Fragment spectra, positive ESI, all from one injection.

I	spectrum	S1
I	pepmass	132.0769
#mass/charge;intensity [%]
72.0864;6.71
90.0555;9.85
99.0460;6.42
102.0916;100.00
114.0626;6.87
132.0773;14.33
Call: Best ion formula, uncertain: C4H10N3O2+. The call may need more than this one scan. Some main peaks are unassigned, so the spectrum may be mixed. Eluted at 0.3 min.

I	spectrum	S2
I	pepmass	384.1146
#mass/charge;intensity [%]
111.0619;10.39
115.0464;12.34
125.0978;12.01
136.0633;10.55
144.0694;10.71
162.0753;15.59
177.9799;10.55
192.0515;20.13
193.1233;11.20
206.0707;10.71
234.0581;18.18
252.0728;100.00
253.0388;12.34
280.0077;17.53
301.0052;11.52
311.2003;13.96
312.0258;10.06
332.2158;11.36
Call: [M+H]+ of C14H17N5O8; best candidate, uncertain: S-N6-succinyladenosine, O=C(O)CC(Nc1ncnc2c1ncn2C1OC(CO)C(O)C1O)C(=O)O. Eluted at 0.6 min.
Assigned peaks: 136.0633: C7H8N2O+•; 162.0753: C6H12NO4+; 192.0515: C7H6N5O2+; 206.0707: C13H8N3+; 234.0581: C6H10N4O6+•; 252.0728: C9H10N5O4+; 280.0077: C11H6NO8+
Candidates for C14H17N5O8 [M+H]+, with the chance of each: S-N6-succinyladenosine, O=C(O)CC(Nc1ncnc2c1ncn2C1OC(CO)C(O)C1O)C(=O)O (57%); O=C(O)CN(CC(=O)O)c1ncnc2c1ncn2C1OC(CO)C(O)C1O (5%); something else (38%)

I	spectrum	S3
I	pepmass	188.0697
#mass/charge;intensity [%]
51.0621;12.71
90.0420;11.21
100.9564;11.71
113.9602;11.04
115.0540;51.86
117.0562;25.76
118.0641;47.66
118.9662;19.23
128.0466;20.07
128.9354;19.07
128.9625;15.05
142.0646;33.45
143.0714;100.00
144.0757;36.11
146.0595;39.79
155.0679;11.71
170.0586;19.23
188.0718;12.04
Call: The ion is C11H10NO2+. Some main peaks are unassigned, so the spectrum may be mixed. Eluted at 0.9 min.

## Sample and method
Source: Mus musculus
Instrument: maXis
Preparation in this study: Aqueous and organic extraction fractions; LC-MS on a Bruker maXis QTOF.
Study design: Control mouse dataset with aqueous (A) and organic (B) extraction fractions of numbered samples, plus chow, stool, control and QC samples. Runs are triplicate injections of each sample.
Extract: aqueous
Data set: Mouse dataset
Keywords: Mouse
